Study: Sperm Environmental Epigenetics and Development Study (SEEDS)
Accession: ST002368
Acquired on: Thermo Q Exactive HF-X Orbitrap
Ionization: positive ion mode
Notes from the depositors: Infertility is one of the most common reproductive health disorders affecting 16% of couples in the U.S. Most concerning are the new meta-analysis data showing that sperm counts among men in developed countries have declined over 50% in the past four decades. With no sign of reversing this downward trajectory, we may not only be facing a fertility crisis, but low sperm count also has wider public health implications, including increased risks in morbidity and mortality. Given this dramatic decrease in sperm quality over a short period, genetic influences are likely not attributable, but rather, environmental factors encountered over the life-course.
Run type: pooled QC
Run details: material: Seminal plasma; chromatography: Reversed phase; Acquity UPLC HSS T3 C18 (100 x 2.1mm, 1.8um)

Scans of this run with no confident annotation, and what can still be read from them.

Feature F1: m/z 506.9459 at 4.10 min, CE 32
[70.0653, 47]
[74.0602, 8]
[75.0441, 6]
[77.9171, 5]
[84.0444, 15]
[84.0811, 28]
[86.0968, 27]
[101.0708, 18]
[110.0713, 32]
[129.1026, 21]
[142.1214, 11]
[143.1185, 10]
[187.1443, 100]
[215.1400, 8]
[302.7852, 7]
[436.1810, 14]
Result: Fragments with one fitting formula: 143.1185 C7H15N2O+, 129.1026 C6H13N2O+, 110.0713 C5H8N3+, 101.0708 C4H9N2O+, 86.0968 C5H12N+, 84.0811 C5H10N+, 84.0444 C4H6NO+, 75.0441 C3H7O2+, 74.0602 C3H8NO+, 70.0653 C4H8N+.

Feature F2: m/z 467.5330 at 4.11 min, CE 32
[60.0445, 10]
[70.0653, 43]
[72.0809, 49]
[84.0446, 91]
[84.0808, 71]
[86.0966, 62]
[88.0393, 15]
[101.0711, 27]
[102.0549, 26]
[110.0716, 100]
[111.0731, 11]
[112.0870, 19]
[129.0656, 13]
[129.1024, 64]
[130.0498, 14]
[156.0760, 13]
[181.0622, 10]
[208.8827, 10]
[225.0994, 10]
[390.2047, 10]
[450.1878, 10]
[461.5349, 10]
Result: Fragments with one fitting formula: 130.0498 C5H8NO3+, 129.1024 C6H13N2O+, 129.0656 C5H9N2O2+, 112.0870 C5H10N3+, 110.0716 C5H8N3+, 102.0549 C4H8NO2+, 101.0711 C4H9N2O+, 88.0393 C3H6NO2+, 86.0966 C5H12N+, 84.0808 C5H10N+, 84.0446 C4H6NO+, 72.0809 C4H10N+, 70.0653 C4H8N+, 60.0445 C2H6NO+. The spectrum may be mixed.

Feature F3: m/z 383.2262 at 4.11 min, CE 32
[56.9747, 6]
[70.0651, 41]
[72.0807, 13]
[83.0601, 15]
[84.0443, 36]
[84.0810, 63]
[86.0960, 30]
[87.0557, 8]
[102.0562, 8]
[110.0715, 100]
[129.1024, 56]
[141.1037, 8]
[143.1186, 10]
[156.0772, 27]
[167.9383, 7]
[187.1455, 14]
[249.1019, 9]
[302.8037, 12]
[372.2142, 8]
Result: Fragments with one fitting formula: 156.0772 C6H10N3O2+, 129.1024 C6H13N2O+, 110.0715 C5H8N3+, 87.0557 C3H7N2O+, 86.0960 C5H12N+, 84.0810 C5H10N+, 84.0443 C4H6NO+, 83.0601 C4H7N2+, 72.0807 C4H10N+, 70.0651 C4H8N+. The spectrum may be mixed.

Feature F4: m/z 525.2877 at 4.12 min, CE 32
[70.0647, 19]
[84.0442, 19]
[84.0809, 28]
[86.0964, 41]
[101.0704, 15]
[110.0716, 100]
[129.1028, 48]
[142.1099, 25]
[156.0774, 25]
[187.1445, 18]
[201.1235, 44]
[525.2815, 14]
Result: Fragments with one fitting formula: 129.1028 C6H13N2O+, 110.0716 C5H8N3+, 86.0964 C5H12N+, 84.0809 C5H10N+, 84.0442 C4H6NO+, 70.0647 C4H8N+.

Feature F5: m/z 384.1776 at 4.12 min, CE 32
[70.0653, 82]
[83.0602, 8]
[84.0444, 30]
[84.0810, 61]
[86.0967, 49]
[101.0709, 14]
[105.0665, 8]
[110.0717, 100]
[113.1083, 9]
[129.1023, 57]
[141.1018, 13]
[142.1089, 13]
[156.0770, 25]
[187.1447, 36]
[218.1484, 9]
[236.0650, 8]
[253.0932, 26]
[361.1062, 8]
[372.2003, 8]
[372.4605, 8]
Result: Fragments with one fitting formula: 156.0770 C6H10N3O2+, 142.1089 C5H12N5+, 129.1023 C6H13N2O+, 110.0717 C5H8N3+, 105.0665 C3H9N2O2+, 101.0709 C4H9N2O+, 86.0967 C5H12N+, 84.0810 C5H10N+, 84.0444 C4H6NO+, 83.0602 C4H7N2+, 70.0653 C4H8N+. The spectrum may be mixed.

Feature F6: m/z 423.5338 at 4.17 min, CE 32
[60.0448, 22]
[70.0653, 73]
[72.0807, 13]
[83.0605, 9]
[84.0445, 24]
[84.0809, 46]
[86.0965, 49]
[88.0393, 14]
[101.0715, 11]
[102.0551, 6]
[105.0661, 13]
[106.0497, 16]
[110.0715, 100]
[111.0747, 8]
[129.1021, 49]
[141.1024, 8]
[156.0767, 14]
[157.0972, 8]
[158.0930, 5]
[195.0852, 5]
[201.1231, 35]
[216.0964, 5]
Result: Fragments with one fitting formula: 158.0930 C6H12N3O2+, 157.0972 C7H13N2O2+, 156.0767 C6H10N3O2+, 141.1024 C7H13N2O+, 129.1021 C6H13N2O+, 110.0715 C5H8N3+, 106.0497 C3H8NO3+, 105.0661 C3H9N2O2+, 102.0551 C4H8NO2+, 101.0715 C4H9N2O+, 88.0393 C3H6NO2+, 86.0965 C5H12N+, 84.0809 C5H10N+, 84.0445 C4H6NO+, 83.0605 C4H7N2+, 72.0807 C4H10N+, 70.0653 C4H8N+, 60.0448 C2H6NO+. The spectrum may be mixed.

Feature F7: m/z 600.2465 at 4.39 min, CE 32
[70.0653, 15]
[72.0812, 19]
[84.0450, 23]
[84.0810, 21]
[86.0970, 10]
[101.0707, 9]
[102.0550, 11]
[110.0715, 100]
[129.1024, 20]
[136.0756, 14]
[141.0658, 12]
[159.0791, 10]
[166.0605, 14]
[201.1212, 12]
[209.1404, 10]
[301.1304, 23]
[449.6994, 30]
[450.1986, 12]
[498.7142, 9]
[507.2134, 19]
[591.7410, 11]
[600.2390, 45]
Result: Fragments with one fitting formula: 141.0658 C6H9N2O2+, 136.0756 C8H10NO+, 129.1024 C6H13N2O+, 110.0715 C5H8N3+, 102.0550 C4H8NO2+, 101.0707 C4H9N2O+, 86.0970 C5H12N+, 84.0810 C5H10N+, 84.0450 C4H6NO+, 72.0812 C4H10N+, 70.0653 C4H8N+.

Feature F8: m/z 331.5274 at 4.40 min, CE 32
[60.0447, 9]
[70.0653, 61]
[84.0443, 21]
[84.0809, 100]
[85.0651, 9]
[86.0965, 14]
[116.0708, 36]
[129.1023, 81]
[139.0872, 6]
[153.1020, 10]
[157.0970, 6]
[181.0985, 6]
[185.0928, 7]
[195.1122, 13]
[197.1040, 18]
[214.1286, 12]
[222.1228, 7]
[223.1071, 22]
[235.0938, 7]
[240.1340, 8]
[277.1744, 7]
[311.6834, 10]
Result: Fragments with one fitting formula: 129.1023 C6H13N2O+, 116.0708 C5H10NO2+, 86.0965 C5H12N+, 85.0651 C5H9O+, 84.0809 C5H10N+, 84.0443 C4H6NO+, 70.0653 C4H8N+, 60.0447 C2H6NO+. The spectrum may be mixed.

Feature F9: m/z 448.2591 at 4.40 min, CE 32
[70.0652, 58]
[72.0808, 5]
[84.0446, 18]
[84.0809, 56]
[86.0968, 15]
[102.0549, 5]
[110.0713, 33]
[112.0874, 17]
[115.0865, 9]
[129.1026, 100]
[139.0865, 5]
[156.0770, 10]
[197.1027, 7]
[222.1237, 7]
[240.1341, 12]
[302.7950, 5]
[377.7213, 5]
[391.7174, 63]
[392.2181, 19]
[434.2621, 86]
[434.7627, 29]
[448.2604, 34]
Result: Fragments with one fitting formula: 156.0770 C6H10N3O2+, 139.0865 C7H11N2O+, 129.1026 C6H13N2O+, 115.0865 C5H11N2O+, 112.0874 C5H10N3+, 110.0713 C5H8N3+, 102.0549 C4H8NO2+, 86.0968 C5H12N+, 84.0809 C5H10N+, 84.0446 C4H6NO+, 72.0808 C4H10N+, 70.0652 C4H8N+.

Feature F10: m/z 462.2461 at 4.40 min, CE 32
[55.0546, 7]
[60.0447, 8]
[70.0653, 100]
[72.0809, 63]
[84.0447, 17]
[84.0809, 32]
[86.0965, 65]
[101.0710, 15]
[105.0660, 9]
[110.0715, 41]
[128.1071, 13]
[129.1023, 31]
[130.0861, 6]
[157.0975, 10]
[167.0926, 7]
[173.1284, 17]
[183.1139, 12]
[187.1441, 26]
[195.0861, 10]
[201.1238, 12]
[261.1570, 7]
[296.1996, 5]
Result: Formula candidates: C21H32N7O5+ (score 0.10, explains 96%). Fragments with one fitting formula: 173.1284 C8H17N2O2+, 167.0926 C7H11N4O+, 157.0975 C7H13N2O2+, 130.0861 C6H12NO2+, 129.1023 C6H13N2O+, 128.1071 C7H14NO+, 110.0715 C5H8N3+, 105.0660 C3H9N2O2+, 101.0710 C4H9N2O+, 86.0965 C5H12N+, 84.0809 C5H10N+, 84.0447 C4H6NO+, 72.0809 C4H10N+, 70.0653 C4H8N+, 60.0447 C2H6NO+, 55.0546 C4H7+. The spectrum may be mixed.

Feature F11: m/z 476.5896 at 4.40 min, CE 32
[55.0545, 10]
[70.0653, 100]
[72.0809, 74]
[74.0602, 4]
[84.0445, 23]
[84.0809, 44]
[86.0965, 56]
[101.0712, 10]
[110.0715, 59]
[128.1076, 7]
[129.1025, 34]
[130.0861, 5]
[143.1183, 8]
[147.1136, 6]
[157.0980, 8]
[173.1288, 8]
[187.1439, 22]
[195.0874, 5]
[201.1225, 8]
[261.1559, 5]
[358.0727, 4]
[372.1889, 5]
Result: Fragments with one fitting formula: 173.1288 C8H17N2O2+, 143.1183 C7H15N2O+, 129.1025 C6H13N2O+, 128.1076 C7H14NO+, 110.0715 C5H8N3+, 101.0712 C4H9N2O+, 86.0965 C5H12N+, 84.0809 C5H10N+, 84.0445 C4H6NO+, 72.0809 C4H10N+, 70.0653 C4H8N+, 55.0545 C4H7+. The spectrum may be mixed.

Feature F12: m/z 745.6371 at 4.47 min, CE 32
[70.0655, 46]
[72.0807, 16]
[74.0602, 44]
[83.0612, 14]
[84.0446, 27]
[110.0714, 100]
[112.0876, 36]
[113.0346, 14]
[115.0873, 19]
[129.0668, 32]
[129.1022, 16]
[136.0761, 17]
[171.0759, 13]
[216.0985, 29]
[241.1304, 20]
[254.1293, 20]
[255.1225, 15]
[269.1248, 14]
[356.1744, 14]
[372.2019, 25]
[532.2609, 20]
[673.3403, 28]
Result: Fragments with one fitting formula: 136.0761 C8H10NO+, 129.1022 C6H13N2O+, 113.0346 C4H5N2O2+, 110.0714 C5H8N3+, 84.0446 C4H6NO+, 74.0602 C3H8NO+, 72.0807 C4H10N+, 70.0655 C4H8N+. The spectrum may be mixed.

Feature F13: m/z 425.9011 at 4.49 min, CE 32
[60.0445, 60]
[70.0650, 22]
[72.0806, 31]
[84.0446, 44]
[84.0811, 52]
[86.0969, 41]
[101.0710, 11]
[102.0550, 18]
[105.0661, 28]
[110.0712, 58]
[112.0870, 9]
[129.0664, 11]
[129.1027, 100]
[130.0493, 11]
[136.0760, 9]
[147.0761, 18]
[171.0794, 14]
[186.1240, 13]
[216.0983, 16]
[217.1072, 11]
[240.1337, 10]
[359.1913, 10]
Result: Fragments with one fitting formula: 147.0761 C5H11N2O3+, 136.0760 C8H10NO+, 129.1027 C6H13N2O+, 129.0664 C5H9N2O2+, 112.0870 C5H10N3+, 110.0712 C5H8N3+, 105.0661 C3H9N2O2+, 102.0550 C4H8NO2+, 101.0710 C4H9N2O+, 86.0969 C5H12N+, 84.0811 C5H10N+, 84.0446 C4H6NO+, 72.0806 C4H10N+, 70.0650 C4H8N+, 60.0445 C2H6NO+.

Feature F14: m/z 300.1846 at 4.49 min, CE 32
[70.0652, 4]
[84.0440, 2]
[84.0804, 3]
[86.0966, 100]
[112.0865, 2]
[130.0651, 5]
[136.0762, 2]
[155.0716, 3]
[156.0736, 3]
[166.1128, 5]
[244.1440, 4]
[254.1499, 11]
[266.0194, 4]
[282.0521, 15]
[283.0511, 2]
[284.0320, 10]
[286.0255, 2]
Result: Fragments with one fitting formula: 86.0966 C5H12N+.

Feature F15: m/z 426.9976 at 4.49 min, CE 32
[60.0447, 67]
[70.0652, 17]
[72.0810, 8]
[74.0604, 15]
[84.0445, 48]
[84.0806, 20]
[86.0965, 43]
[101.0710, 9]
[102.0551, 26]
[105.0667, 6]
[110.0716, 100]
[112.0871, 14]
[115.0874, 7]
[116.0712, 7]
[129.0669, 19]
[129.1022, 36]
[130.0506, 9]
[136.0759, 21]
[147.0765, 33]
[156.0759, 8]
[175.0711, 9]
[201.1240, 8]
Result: Fragments with one fitting formula: 147.0765 C5H11N2O3+, 136.0759 C8H10NO+, 129.1022 C6H13N2O+, 116.0712 C5H10NO2+, 112.0871 C5H10N3+, 110.0716 C5H8N3+, 102.0551 C4H8NO2+, 101.0710 C4H9N2O+, 86.0965 C5H12N+, 84.0806 C5H10N+, 84.0445 C4H6NO+, 74.0604 C3H8NO+, 72.0810 C4H10N+, 70.0652 C4H8N+, 60.0447 C2H6NO+.

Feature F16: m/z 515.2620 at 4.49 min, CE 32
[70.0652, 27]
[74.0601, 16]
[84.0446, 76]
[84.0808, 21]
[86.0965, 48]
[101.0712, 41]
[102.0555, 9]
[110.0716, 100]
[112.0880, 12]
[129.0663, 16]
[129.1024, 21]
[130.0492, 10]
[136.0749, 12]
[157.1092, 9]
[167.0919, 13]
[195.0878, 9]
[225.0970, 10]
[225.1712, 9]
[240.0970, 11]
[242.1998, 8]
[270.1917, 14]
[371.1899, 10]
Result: Fragments with one fitting formula: 167.0919 C6H15O5+, 129.1024 C6H13N2O+, 129.0663 C5H9N2O2+, 110.0716 C5H8N3+, 102.0555 C4H8NO2+, 101.0712 C4H9N2O+, 86.0965 C5H12N+, 84.0808 C5H10N+, 84.0446 C4H6NO+, 74.0601 C3H8NO+, 70.0652 C4H8N+. The spectrum may be mixed.

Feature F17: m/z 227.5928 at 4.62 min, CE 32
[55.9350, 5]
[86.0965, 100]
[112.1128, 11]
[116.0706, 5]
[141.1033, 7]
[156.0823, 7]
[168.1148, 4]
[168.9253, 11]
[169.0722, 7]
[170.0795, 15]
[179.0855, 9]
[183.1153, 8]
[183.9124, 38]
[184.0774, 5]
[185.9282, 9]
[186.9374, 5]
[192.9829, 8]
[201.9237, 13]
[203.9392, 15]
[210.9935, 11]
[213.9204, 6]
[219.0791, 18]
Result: Unknown.

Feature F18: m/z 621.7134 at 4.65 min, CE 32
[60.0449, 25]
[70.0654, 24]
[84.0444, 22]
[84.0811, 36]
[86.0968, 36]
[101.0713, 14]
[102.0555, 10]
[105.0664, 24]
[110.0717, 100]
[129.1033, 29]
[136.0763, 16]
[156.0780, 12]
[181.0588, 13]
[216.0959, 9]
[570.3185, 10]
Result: Fragments with one fitting formula: 136.0763 C8H10NO+, 110.0717 C5H8N3+, 105.0664 C3H9N2O2+, 102.0555 C4H8NO2+, 101.0713 C4H9N2O+, 86.0968 C5H12N+, 84.0811 C5H10N+, 84.0444 C4H6NO+, 70.0654 C4H8N+, 60.0449 C2H6NO+.

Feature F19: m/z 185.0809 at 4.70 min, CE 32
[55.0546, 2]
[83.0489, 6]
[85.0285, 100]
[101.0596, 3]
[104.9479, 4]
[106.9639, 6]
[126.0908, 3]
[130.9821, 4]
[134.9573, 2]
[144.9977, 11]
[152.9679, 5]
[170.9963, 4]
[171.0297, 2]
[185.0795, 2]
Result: Formula candidates: C9H13O4+ (score 0.64, explains 40%). The first would be C9H12O4 as [M+H]+. Assuming C9H13O4+: peaks explained: 85.0285 C4H5O2+, 83.0489 C5H7O+.

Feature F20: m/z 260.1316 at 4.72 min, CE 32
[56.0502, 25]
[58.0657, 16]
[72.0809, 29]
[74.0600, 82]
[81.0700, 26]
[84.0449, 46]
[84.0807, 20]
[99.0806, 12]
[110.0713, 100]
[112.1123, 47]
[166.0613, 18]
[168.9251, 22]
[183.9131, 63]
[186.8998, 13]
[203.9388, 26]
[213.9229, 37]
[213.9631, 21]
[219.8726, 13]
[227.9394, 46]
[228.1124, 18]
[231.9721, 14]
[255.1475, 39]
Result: Fragments with one fitting formula: 112.1123 C7H14N+, 99.0806 C6H11O+, 84.0807 C5H10N+, 84.0449 C4H6NO+, 81.0700 C6H9+, 74.0600 C3H8NO+, 72.0809 C4H10N+, 58.0657 C3H8N+.

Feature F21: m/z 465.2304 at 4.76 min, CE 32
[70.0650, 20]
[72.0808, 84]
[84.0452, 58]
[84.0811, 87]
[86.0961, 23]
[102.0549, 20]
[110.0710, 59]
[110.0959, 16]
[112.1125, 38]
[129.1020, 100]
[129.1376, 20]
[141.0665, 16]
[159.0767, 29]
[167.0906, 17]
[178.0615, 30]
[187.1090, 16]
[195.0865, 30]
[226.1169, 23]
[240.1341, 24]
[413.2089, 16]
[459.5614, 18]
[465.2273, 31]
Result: Fragments with one fitting formula: 159.0767 C6H11N2O3+, 141.0665 C6H9N2O2+, 129.1020 C6H13N2O+, 112.1125 C7H14N+, 110.0710 C5H8N3+, 102.0549 C4H8NO2+, 86.0961 C5H12N+, 84.0811 C5H10N+, 72.0808 C4H10N+, 70.0650 C4H8N+. The spectrum may be mixed.

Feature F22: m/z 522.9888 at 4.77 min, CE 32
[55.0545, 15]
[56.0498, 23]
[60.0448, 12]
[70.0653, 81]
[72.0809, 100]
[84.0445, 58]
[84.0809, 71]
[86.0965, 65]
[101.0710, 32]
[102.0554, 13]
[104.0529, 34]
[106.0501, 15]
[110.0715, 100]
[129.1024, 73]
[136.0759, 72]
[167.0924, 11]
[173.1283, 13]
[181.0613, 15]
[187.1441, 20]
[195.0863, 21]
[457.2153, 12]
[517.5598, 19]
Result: Fragments with one fitting formula: 173.1283 C8H17N2O2+, 136.0759 C8H10NO+, 129.1024 C6H13N2O+, 110.0715 C5H8N3+, 106.0501 C3H8NO3+, 102.0554 C4H8NO2+, 101.0710 C4H9N2O+, 86.0965 C5H12N+, 84.0809 C5H10N+, 84.0445 C4H6NO+, 72.0809 C4H10N+, 70.0653 C4H8N+, 60.0448 C2H6NO+, 56.0498 C3H6N+, 55.0545 C4H7+. The spectrum may be mixed.
